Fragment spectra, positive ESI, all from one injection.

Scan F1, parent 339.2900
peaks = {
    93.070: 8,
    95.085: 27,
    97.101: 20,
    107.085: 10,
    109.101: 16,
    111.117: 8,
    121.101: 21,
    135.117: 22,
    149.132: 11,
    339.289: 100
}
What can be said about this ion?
C21H39O3+; most likely C21H40O4 as [M+H-H2O]+. No structure assigned. Confidence 0.84. Observed at 63.3 min.

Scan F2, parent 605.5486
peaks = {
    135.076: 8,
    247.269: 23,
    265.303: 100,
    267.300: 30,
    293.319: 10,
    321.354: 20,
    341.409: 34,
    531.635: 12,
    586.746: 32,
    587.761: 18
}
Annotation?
Ion formula C39H73O4+; adduct and structure open. A better scan would help confirm this. Much of the strong signal is not assigned to this ion. Observed at 63.4 min.

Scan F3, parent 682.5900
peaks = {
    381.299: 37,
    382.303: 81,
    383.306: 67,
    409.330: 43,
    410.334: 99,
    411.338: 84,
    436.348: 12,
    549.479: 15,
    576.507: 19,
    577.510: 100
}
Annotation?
Formula: undetermined. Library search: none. Observed at 63.4 min.

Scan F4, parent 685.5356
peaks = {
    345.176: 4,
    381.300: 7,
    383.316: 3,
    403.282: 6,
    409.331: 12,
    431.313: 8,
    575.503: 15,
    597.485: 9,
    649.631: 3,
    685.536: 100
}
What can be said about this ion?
Best ion formula, uncertain: C41H74NaO6+. Observed at 63.5 min.

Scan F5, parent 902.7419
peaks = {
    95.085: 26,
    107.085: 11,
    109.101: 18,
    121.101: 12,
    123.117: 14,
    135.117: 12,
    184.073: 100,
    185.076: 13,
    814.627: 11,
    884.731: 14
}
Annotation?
Mass differences fit H2O to 884.731. Low-mass fragments fit 123.117 C9H15+, 109.101 C8H13+, 95.085 C7H11+. Formula: undetermined. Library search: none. Observed at 63.5 min.

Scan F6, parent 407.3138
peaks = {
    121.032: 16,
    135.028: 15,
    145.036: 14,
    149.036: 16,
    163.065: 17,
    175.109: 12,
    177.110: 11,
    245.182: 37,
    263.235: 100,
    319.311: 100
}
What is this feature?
Best ion formula, uncertain: C25H43O4+. Much of the strong signal is not assigned to this ion. Observed at 63.6 min.

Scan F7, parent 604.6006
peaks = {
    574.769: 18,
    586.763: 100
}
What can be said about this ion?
Ion formula C40H78NO2+; adduct and structure open. A better scan would help confirm this. Much of the strong signal is not assigned to this ion. Observed at 63.7 min.

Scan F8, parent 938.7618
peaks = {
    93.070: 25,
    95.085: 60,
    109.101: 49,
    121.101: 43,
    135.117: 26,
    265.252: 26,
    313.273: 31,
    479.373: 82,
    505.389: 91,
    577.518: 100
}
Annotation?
Low-mass fragments fit 121.101 C9H13+, 109.101 C8H13+, 95.085 C7H11+. Formula: undetermined. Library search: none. Observed at 63.9 min.

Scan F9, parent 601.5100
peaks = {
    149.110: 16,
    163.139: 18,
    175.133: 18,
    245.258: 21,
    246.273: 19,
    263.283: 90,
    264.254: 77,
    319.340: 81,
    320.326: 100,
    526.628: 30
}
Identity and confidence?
Formula: undetermined. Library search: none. Observed at 63.9 min.

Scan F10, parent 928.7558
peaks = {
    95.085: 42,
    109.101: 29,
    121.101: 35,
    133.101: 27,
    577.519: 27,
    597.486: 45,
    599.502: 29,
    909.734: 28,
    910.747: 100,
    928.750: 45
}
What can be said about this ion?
Mass differences fit H2O to 910.747. Best ion formula, uncertain: C57H102NO8+. Confidence 0.84. Observed at 64.0 min.

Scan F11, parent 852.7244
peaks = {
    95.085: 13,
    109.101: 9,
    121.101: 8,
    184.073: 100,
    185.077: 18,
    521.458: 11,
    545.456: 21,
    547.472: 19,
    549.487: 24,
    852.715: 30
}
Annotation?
Low-mass fragments fit 121.101 C9H13+, 109.101 C8H13+, 95.085 C7H11+. Formula: undetermined. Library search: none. Observed at 64.0 min.

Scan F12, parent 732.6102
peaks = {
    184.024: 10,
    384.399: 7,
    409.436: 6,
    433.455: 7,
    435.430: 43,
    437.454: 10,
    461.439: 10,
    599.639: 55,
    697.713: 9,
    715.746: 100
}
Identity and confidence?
Best ion formula, uncertain: C45H82NO6+. Observed at 64.1 min.

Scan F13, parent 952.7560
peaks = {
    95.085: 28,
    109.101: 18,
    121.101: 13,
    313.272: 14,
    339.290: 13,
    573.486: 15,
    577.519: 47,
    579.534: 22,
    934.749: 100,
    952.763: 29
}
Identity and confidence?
Mass differences fit H2O to 934.749. Best ion formula, uncertain: C59H102NO8+. Confidence 0.58. Observed at 64.1 min.

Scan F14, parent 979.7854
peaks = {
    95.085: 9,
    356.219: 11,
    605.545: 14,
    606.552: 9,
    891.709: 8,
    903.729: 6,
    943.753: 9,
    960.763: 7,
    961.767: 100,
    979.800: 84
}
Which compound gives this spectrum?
Low-mass fragments fit 95.085 C7H11+. Formula: undetermined. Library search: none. Observed at 64.2 min.

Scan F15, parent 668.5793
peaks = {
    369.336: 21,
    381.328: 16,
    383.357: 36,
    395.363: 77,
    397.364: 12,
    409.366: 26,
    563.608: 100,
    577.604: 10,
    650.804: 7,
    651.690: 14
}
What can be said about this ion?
Ion formula C40H78NO6+; adduct and structure open. A better scan would help confirm this. Observed at 64.2 min.

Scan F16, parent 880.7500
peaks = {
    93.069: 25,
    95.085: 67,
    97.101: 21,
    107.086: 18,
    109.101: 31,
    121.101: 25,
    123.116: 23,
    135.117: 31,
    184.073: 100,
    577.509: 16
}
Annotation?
Low-mass fragments fit 135.117 C10H15+, 109.101 C8H13+, 95.085 C7H11+. Formula: undetermined. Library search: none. Observed at 64.4 min.

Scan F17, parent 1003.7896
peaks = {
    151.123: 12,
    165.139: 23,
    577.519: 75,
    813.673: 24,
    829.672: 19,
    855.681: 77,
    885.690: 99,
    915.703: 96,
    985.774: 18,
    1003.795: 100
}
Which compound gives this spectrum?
Low-mass fragments fit 165.139 C10H17N2+, 151.123 C9H15N2+. Formula: undetermined. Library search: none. Observed at 64.5 min.

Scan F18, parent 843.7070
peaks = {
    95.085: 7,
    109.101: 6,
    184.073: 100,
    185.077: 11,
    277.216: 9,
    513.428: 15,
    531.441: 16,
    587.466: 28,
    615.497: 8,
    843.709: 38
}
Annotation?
Low-mass fragments fit 109.101 C8H13+, 95.085 C7H11+. Formula: undetermined. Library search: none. Observed at 64.5 min.

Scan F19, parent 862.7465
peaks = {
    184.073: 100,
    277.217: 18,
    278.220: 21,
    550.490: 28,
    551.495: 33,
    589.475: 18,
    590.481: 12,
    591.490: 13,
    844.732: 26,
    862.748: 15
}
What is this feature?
Formula: undetermined. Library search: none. Observed at 64.5 min.

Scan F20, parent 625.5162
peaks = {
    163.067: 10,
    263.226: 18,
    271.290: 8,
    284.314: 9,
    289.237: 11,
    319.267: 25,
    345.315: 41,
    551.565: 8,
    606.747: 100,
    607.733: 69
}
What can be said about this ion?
Ion formula C41H69O4+; adduct and structure open. A better scan would help confirm this. Much of the strong signal is not assigned to this ion. Observed at 64.6 min.

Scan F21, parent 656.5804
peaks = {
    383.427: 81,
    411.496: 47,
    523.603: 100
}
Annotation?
Best ion formula, uncertain: C39H78NO6+. Observed at 64.6 min.

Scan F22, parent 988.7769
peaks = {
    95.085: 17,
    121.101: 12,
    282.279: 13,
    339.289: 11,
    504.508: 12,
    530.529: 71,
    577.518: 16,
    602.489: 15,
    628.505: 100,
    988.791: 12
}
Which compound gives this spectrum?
Low-mass fragments fit 121.101 C9H13+, 95.085 C7H11+. Formula: undetermined. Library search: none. Observed at 64.6 min.

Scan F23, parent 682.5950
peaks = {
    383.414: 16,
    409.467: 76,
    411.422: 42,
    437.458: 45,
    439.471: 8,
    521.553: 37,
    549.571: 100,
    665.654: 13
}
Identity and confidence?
Ion formula C41H80NO6+; adduct and structure open. A better scan would help confirm this. Observed at 64.7 min.

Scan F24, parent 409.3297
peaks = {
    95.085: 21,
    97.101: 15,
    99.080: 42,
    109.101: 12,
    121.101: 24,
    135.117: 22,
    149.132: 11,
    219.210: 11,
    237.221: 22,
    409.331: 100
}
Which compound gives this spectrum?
Best ion formula, uncertain: C25H45O4+. Observed at 64.8 min.

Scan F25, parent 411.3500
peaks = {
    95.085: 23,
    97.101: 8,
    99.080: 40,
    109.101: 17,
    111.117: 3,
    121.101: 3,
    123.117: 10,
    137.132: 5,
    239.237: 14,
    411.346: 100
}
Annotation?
Low-mass fragments fit 123.117 C9H15+, 109.101 C8H13+, 95.085 C7H11+. Formula: undetermined. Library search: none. Observed at 64.8 min.

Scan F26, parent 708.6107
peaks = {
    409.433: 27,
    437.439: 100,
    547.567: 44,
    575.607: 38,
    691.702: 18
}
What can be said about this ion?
Ion formula C43H82NO6+; adduct and structure open. A better scan would help confirm this. Observed at 64.8 min.

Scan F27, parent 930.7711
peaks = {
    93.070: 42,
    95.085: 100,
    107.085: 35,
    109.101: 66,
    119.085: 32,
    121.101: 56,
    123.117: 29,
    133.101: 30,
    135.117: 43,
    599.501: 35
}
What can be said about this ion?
Best ion formula, uncertain: C57H104NO8+. Observed at 64.9 min.

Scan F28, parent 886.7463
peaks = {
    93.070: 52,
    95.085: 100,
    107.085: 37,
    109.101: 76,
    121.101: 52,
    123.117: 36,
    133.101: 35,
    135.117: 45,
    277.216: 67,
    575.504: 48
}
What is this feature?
Best ion formula, uncertain: C55H100NO7+. Confidence 0.74. Observed at 64.9 min.

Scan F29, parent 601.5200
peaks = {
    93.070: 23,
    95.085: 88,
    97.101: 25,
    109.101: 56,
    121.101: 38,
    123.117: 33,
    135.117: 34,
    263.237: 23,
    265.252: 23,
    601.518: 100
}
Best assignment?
C39H69O4+; most likely C39H70O5 as [M+H-H2O]+. No structure assigned. Confidence 0.83. Observed at 65.0 min.

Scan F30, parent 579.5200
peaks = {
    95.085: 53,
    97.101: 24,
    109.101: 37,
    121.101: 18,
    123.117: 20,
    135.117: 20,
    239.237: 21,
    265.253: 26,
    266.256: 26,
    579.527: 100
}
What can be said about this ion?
Low-mass fragments fit 109.101 C8H13+, 97.101 C7H13+, 95.085 C7H11+. Formula: undetermined. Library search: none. Observed at 65.0 min.

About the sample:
Source: Papio anubis
Mass spectrometer: LTQ Orbitrap Velos (Thermo Scientific)
Material: fetal cardiac tissue
Title: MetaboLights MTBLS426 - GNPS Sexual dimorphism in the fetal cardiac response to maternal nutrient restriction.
Tags: Papio anubis
Repository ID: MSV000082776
